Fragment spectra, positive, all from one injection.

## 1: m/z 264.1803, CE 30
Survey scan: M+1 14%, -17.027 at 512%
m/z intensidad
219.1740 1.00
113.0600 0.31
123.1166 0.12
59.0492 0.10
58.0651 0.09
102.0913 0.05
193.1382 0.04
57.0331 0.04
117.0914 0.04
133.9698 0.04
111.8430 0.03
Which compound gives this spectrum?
By mass alone: 102.0913 C5H12NO+, 59.0492 C3H7O+, 58.0651 C3H8N+. It comes off at 4.4 min.

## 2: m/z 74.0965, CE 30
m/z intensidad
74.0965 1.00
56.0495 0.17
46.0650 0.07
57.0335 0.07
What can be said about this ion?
Composition C4H12N+; not identified further. This scan alone may not settle the call. The spectrum may be mixed. It comes off at 4.4 min.

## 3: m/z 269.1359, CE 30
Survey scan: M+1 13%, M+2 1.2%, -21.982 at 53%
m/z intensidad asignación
269.1358 1.00 precursor
197.1146 0.10 C9H18NaO3+ (C3H4O2 lost)
251.1273 0.01
Which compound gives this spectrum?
Tentative composition C12H22NaO5+. It comes off at 4.4 min.

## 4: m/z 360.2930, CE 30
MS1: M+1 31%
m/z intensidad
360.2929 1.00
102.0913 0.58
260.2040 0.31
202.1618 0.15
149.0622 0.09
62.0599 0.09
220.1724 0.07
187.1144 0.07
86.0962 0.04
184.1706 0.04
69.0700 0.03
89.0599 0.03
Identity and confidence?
Ranked ion formulas (unconfirmed): C20H42NO2S+ 0.19. By mass alone: 102.0913 C5H12NO+, 86.0962 C5H12N+, 69.0700 C5H9+, 62.0599 C2H8NO+. It comes off at 4.4 min.

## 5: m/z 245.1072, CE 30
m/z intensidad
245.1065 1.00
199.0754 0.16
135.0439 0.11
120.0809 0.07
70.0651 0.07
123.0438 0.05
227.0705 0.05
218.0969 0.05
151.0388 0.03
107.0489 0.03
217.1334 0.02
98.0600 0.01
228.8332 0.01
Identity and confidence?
By mass alone: 120.0809 C8H10N+, 98.0600 C5H8NO+, 70.0651 C4H8N+. Possible markers: 120.0809 (phenylalanine immonium), 70.0651 (proline immonium). The spectrum may be mixed. It comes off at 4.4 min.

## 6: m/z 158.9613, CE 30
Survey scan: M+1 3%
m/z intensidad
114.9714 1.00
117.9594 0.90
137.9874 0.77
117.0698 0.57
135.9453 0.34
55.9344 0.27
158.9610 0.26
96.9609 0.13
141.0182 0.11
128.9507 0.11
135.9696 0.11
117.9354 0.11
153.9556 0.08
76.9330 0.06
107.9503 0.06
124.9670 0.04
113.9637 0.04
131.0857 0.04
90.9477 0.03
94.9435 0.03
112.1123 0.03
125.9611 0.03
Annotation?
Likely inorganic or metal-containing ion. It comes off at 4.4 min.

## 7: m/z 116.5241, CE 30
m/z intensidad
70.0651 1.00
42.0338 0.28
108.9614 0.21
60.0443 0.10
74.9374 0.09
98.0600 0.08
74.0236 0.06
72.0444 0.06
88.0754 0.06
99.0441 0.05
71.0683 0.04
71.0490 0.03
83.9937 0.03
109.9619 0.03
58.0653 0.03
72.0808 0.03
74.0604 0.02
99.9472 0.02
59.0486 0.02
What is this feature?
Unknown. The spectrum may be mixed. It comes off at 4.4 min.

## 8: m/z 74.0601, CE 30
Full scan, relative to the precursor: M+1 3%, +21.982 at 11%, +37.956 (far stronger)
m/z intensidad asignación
74.0601 1.00 precursor
56.0495 0.08 C3H6N+ (H2O lost)
46.0652 0.03 C2H8N+ (CO lost)
57.0336 0.03 C3H5O+ (NH3 lost)
Which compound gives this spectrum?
C3H8NO+; most likely C3H7NO as [M+H]+. No structure assigned. It comes off at 4.4 min.
Ranked candidates for C3H7NO [M+H]+: 24% Aminoacetone, CC(=O)CN; 9% Propanamide, CCC(N)=O; 3% 2-aminoprop-2-en-1-ol, C=C(N)CO; 64% none of these

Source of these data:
Organism: Lacticaseibacillus casei
Mass spectrometer: Thermo Orbitrap Exploris 120
Time: 2 hours
Method: positive ion mode, reversed phase
Medium: MRS
Dose: 1.5 mM
Material: bacterial cells
Genotype: wild type
Treatment: hydrogen peroxide oxidative stress
Data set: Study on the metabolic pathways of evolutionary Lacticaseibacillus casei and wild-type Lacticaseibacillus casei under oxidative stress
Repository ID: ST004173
